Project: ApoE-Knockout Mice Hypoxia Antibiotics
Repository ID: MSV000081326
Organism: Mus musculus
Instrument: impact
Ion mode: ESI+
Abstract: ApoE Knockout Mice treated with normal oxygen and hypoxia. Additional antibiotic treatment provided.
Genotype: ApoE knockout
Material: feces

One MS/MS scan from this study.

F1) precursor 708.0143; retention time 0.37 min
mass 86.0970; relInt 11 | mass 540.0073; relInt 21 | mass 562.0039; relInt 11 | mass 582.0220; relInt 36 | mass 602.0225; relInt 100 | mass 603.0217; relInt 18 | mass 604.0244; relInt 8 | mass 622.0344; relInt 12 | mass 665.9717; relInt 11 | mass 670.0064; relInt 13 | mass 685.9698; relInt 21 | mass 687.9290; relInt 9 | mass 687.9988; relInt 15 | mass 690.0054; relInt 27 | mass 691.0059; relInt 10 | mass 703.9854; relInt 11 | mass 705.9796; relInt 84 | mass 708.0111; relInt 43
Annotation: Precursor loses H2O to 690.0054, C3H6 to 665.9717. By mass alone: 86.0970 C5H12N+. No confident formula. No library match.
